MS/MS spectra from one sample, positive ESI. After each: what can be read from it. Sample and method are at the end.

{"Title": "F1", "Precursor": 484.4625, "mz_values": [484.463, 350.353, 276.269, 274.253, 135.117, 129.139, 112.112, 107.086, 93.070, 81.071], "intensity_values": [1620, 1918, 1525, 3086, 6894, 2101, 1787, 4057, 9999, 2890], "assignment": ["precursor", "", "C19H34N+", "C19H32N+", "C10H15+", "C7H17N2+", "C7H14N+", "C8H11+", "C7H9+", "C6H9+"]}
Assignment: C32H58N3+; most likely C32H57N3 as [M+H]+. No structure assigned. RT = 7.9 min

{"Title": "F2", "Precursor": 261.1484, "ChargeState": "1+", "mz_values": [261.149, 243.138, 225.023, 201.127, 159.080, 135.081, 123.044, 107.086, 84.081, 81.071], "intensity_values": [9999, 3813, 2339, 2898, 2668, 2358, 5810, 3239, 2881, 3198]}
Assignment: Neutral losses: H2O to 243.138, C2H4O2 to 201.127. By mass alone: 159.080 C11H11O+, 135.081 C9H11O+, 123.044 C7H7O2+, 107.086 C8H11+, 84.081 C5H10N+, 81.071 C6H9+. Commonly read as 84.081 (lysine or pipecolate immonium), though other structures fit. Formula: undetermined. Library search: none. RT = 8.1 min

{"Title": "F3", "Precursor": 541.3633, "ChargeState": "1+", "mz_values": [541.364, 505.492, 276.269, 133.102, 121.101, 107.086, 95.086, 93.070, 84.081, 81.070], "intensity_values": [9999, 1369, 818, 821, 1064, 1028, 1095, 1242, 1125, 2839], "assignment": ["precursor", "", "C19H34N+", "", "", "C8H11+", "C7H11+", "C7H9+", "C5H10N+", "C6H9+"]}
Assignment: Best ion formula, uncertain: C32H49N2O5+. RT = 8.1 min

{"Title": "F4", "Precursor": 328.2480, "mz_values": [328.250, 311.149, 283.154, 223.133, 205.122, 181.122, 158.118, 125.096, 107.086, 81.071], "intensity_values": [1731, 1892, 2522, 9999, 3696, 2230, 1727, 6528, 3000, 2112], "assignment": ["precursor", "", "", "", "", "C11H17O2+", "C8H16NO2+", "C8H13O+", "C8H11+", "C6H9+"]}
Assignment: Best ion formula, uncertain: C18H34NO4+. RT = 7.9 min

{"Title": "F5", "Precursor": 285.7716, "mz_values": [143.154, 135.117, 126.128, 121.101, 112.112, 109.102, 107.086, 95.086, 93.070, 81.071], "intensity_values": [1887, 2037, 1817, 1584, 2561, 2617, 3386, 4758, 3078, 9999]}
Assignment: By mass alone: 81.071 C6H9+. Formula: undetermined. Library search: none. RT = 7.7 min

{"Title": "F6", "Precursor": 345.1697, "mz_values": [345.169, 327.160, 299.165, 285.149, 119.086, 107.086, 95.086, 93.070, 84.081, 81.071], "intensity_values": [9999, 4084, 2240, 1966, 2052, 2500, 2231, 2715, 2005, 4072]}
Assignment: Neutral losses: H2O to 327.160, CH2O2 to 299.165, C2H4O2 to 285.149. By mass alone: 119.086 C9H11+, 107.086 C8H11+, 95.086 C7H11+, 93.070 C7H9+, 84.081 C5H10N+, 81.071 C6H9+. Commonly read as 84.081 (lysine or pipecolate immonium), though other structures fit. Formula: undetermined. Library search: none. RT = 8.0 min

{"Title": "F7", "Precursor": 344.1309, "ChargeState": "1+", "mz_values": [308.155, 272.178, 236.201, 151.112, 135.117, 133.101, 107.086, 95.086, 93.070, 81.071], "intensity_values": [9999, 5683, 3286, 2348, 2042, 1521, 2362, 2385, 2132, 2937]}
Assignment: Neutral losses: HCl to 308.155. By mass alone: 151.112 C10H15O+, 135.117 C10H15+, 107.086 C8H11+, 95.086 C7H11+, 93.070 C7H9+, 81.071 C6H9+. Formula: undetermined. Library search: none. RT = 8.3 min

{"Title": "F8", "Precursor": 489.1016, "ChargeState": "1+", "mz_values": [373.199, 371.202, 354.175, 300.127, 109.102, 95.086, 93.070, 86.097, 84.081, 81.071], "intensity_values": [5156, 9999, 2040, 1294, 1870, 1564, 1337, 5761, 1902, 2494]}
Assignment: By mass alone: 109.102 C8H13+, 95.086 C7H11+, 93.070 C7H9+, 86.097 C5H12N+, 84.081 C5H10N+, 81.071 C6H9+. Commonly read as 86.097 (leucine or isoleucine immonium), 84.081 (lysine or pipecolate immonium), though other structures fit. Formula: undetermined. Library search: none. RT = 7.9 min

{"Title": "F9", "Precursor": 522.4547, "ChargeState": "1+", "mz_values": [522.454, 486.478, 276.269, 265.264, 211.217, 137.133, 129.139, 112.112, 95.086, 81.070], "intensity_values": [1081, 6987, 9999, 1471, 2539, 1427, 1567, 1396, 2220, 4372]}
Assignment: By mass alone: 137.133 C10H17+, 129.139 C7H17N2+, 112.112 C7H14N+, 95.086 C7H11+, 81.070 C6H9+. Formula: undetermined. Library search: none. RT = 8.1 min

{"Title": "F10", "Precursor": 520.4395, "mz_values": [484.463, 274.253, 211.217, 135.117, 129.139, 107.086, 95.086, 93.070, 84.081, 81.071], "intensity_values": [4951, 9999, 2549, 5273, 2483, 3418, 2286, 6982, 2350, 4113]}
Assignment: By mass alone: 135.117 C10H15+, 129.139 C7H17N2+, 107.086 C8H11+, 95.086 C7H11+, 93.070 C7H9+, 84.081 C5H10N+, 81.071 C6H9+. Commonly read as 84.081 (lysine or pipecolate immonium), though other structures fit. Formula: undetermined. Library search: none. RT = 8.0 min

{"Title": "F11", "Precursor": 611.4744, "ChargeState": "1+", "mz_values": [611.474, 498.391, 423.358, 310.274, 189.123, 184.074, 116.071, 104.107, 86.097, 81.071], "intensity_values": [5580, 2192, 1764, 9999, 1595, 746, 2032, 580, 6503, 292], "assignment": ["precursor", "C27H52N3O5+", "", "", "C8H17N2O3+", "", "C5H10NO2+", "C5H14NO+", "C5H12N+", ""]}
Assignment: C33H63N4O6+; most likely C33H62N4O6 as [M+H]+. No structure assigned. RT = 8.2 min

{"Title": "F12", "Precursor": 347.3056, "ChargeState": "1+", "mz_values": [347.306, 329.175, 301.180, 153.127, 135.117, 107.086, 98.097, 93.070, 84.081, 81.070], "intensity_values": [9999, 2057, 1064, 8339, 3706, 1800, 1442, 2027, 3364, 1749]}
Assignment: Candidate ion formulas, none certain: C22H39N2O+, score 0.60. Top candidate: [M+H]+ of C22H38N2O. If C22H39N2O+: main product ions: 153.127 C10H17O+, 135.117 C10H15+, 107.086 C8H11+, 98.097 C6H12N+, 93.070 C7H9+, 84.081 C5H10N+, 81.070 C6H9+. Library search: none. RT = 8.3 min

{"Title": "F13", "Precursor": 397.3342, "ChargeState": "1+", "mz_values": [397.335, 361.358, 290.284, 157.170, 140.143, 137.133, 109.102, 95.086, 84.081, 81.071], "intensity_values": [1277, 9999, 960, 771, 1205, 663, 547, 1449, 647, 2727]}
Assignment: Neutral losses: HCl to 361.358. By mass alone: 157.170 C9H21N2+, 140.143 C9H18N+, 137.133 C10H17+, 109.102 C8H13+, 95.086 C7H11+, 84.081 C5H10N+, 81.071 C6H9+. Formula: undetermined. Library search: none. RT = 8.1 min

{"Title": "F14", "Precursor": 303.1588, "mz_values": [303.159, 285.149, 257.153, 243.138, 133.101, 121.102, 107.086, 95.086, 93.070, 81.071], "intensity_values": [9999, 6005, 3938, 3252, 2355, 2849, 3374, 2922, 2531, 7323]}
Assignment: Neutral losses: H2O to 285.149, CH2O2 to 257.153, C2H4O2 to 243.138. By mass alone: 107.086 C8H11+, 95.086 C7H11+, 93.070 C7H9+, 81.071 C6H9+. Formula: undetermined. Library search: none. RT = 8.3 min

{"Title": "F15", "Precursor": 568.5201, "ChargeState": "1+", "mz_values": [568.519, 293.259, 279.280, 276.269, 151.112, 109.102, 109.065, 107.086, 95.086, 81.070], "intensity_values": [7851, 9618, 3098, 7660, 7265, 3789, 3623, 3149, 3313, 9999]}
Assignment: By mass alone: 151.112 C10H15O+, 109.102 C8H13+, 109.065 C7H9O+, 107.086 C8H11+, 95.086 C7H11+, 81.070 C6H9+. Formula: undetermined. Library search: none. RT = 8.0 min

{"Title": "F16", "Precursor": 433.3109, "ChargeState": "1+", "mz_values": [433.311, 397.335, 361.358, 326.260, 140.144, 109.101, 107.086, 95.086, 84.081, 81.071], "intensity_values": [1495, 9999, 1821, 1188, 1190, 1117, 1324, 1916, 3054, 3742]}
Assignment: Neutral losses: HCl to 397.335. By mass alone: 140.144 C9H18N+, 109.101 C8H13+, 107.086 C8H11+, 95.086 C7H11+, 84.081 C5H10N+, 81.071 C6H9+. Commonly read as 84.081 (lysine or pipecolate immonium), though other structures fit. Formula: undetermined. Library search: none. RT = 8.4 min

{"Title": "F17", "Precursor": 415.2479, "ChargeState": "1+", "mz_values": [397.243, 171.117, 163.112, 145.101, 133.101, 119.086, 107.086, 105.070, 95.086, 81.070], "intensity_values": [7695, 6666, 6062, 9999, 5375, 5357, 5477, 5973, 6518, 8157], "assignment": ["", "C13H15+", "C11H15O+", "", "", "C9H11+", "C8H11+", "C8H9+", "C7H11+", "C6H9+"]}
Assignment: C25H35O5+; most likely C25H34O5 as [M+H]+. No structure assigned. RT = 8.4 min

{"Title": "F18", "Precursor": 375.2165, "ChargeState": "1+", "mz_values": [375.216, 357.206, 357.169, 329.248, 237.111, 219.101, 145.101, 131.086, 95.086, 81.071], "intensity_values": [9999, 3574, 3625, 3916, 4055, 3662, 3342, 3449, 3552, 4167], "assignment": ["precursor", "C22H29O4+ loss of H2O", "", "", "", "", "", "C10H11+", "C7H11+", "C6H9+"]}
Assignment: C22H31O5+; most likely C22H30O5 as [M+H]+. No structure assigned. RT = 8.3 min

{"Title": "F19", "Precursor": 486.4780, "ChargeState": "1+", "mz_values": [486.478, 276.268, 265.264, 211.217, 137.132, 129.139, 112.112, 95.086, 84.081, 81.070], "intensity_values": [3200, 9999, 1531, 2761, 1588, 1992, 2231, 2269, 915, 8676], "assignment": ["precursor", "C19H34N+", "C17H33N2+", "C13H27N2+", "C10H17+", "C7H17N2+", "C7H14N+", "C7H11+", "C5H10N+", "C6H9+"]}
Assignment: C32H60N3+; most likely C32H59N3 as [M+H]+. No structure assigned. RT = 8.1 min.
Candidates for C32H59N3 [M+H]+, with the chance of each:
  CC(C)=CCCC(C)=CCCC(C)=CCNCCCCNCCCNCC=C(C)CCC=C(C)C (in silico), p=7%
  CC(C)=CCCC(C)=CCCC(C)=CCNCCCCN(CC=C(C)CCC=C(C)C)CCCN (in silico), p=3%
  other, p=90%

{"Title": "F20", "Precursor": 330.1729, "ChargeState": "1+", "mz_values": [330.175, 205.159, 187.148, 163.148, 126.022, 121.101, 107.086, 95.086, 93.070, 81.071], "intensity_values": [5371, 8119, 6513, 2839, 9999, 6991, 4223, 4948, 3974, 4035], "assignment": ["precursor", "C14H21O+", "C14H19+", "C12H19+", "C2H8NO3S+", "", "C8H11+", "C7H11+", "C7H9+", "C6H9+"]}
Assignment: A weak lead: FA 14:3 amide of taurine, C16H27NO4S, [M+H]+. RT = 8.1 min

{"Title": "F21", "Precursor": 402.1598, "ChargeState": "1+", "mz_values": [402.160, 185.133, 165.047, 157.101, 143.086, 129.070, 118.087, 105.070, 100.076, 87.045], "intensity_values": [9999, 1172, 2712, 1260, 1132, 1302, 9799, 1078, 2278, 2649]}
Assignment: By mass alone: 157.101 C12H13+, 143.086 C11H11+, 129.070 C10H9+, 118.087 C5H12NO2+, 105.070 C8H9+, 100.076 C5H10NO+, 87.045 C4H7O2+. Formula: undetermined. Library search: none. RT = 7.8 min

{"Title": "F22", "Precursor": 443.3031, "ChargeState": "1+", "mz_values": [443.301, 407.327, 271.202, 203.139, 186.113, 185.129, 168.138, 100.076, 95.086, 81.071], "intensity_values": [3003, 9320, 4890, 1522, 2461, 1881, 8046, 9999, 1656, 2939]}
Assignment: Neutral losses: HCl to 407.327. By mass alone: 168.138 C10H18NO+, 100.076 C5H10NO+, 95.086 C7H11+, 81.071 C6H9+. Formula: undetermined. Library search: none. RT = 8.4 min

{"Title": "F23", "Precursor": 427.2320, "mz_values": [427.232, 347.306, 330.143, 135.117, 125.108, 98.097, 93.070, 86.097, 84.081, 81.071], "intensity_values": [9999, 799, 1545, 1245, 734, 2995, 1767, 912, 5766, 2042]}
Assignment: By mass alone: 135.117 C10H15+, 125.108 C7H13N2+, 98.097 C6H12N+, 93.070 C7H9+, 86.097 C5H12N+, 84.081 C5H10N+, 81.071 C6H9+. Commonly read as 86.097 (leucine or isoleucine immonium), 84.081 (lysine or pipecolate immonium), though other structures fit. Formula: undetermined. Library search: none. RT = 8.3 min

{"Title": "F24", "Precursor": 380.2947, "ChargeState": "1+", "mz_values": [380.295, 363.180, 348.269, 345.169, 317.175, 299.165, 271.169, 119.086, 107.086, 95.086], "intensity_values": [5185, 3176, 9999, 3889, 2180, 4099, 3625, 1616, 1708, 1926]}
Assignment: Best ion formula, uncertain: C26H38NO+. RT = 8.4 min

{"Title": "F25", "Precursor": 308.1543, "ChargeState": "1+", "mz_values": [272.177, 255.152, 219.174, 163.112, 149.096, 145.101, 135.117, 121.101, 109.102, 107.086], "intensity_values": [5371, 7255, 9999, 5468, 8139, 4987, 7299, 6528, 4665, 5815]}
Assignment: Neutral losses: HCl to 272.177. By mass alone: 163.112 C11H15O+, 149.096 C10H13O+, 135.117 C10H15+, 109.102 C8H13+, 107.086 C8H11+. Formula: undetermined. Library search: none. RT = 7.7 min

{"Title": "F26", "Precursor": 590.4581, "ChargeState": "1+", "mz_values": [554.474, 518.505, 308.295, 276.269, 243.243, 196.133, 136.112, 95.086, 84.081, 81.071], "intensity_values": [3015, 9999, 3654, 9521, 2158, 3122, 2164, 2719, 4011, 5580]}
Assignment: By mass alone: 136.112 C9H14N+, 95.086 C7H11+, 84.081 C5H10N+, 81.071 C6H9+. Commonly read as 84.081 (lysine or pipecolate immonium), though other structures fit. Formula: undetermined. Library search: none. RT = 7.8 min

{"Title": "F27", "Precursor": 427.4046, "ChargeState": "1+", "mz_values": [427.405, 274.253, 208.206, 147.117, 135.117, 133.101, 109.102, 107.086, 95.086, 81.071], "intensity_values": [4702, 9999, 3933, 2549, 5341, 1994, 2412, 2363, 2420, 2776], "assignment": ["precursor", "C19H32N+", "C14H26N+", "C11H15+", "C10H15+", "", "C8H13+", "C8H11+", "C7H11+", "C6H9+"]}
Assignment: C29H51N2+; most likely C29H50N2 as [M+H]+. No structure assigned. RT = 8.1 min

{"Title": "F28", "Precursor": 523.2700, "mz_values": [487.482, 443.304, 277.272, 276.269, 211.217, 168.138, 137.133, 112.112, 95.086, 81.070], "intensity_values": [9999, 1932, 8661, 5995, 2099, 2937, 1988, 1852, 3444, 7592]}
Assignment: By mass alone: 137.133 C10H17+, 112.112 C7H14N+, 95.086 C7H11+, 81.070 C6H9+. Formula: undetermined. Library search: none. RT = 8.1 min

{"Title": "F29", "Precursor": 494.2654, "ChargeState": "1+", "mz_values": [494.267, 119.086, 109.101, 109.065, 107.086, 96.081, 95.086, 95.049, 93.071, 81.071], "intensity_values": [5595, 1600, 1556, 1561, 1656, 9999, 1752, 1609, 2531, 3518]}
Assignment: By mass alone: 119.086 C9H11+, 109.101 C8H13+, 109.065 C7H9O+, 107.086 C8H11+, 96.081 C6H10N+, 95.086 C7H11+, 95.049 C6H7O+, 93.071 C7H9+, 81.071 C6H9+. Formula: undetermined. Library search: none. RT = 7.8 min

{"Title": "F30", "Precursor": 319.1175, "ChargeState": "1+", "mz_values": [319.118, 301.107, 273.112, 259.096, 241.086, 227.107, 213.091, 185.096, 173.096, 167.071], "intensity_values": [2861, 1669, 9999, 8095, 1426, 1515, 2124, 1649, 1770, 1445], "assignment": ["precursor", "C17H17O5+ loss of H2O", "C16H17O4+ loss of CH2O2", "C15H15O4+ loss of C2H4O2", "C15H13O3+ loss of C2H6O3", "C15H15O2+ loss of C2H4O4", "C14H13O2+", "C13H13O+", "C12H13O+", "C9H11O3+"]}
Assignment: C17H19O6+; most likely C17H18O6 as [M+H]+. No structure assigned. RT = 7.9 min

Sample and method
Source given for the study: environmental samples
Instrument: Q Exactive
Preparation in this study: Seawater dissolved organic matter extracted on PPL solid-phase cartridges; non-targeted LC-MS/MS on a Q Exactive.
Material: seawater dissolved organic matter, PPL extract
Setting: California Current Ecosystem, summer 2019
Extract: PPL solid-phase extraction
Project: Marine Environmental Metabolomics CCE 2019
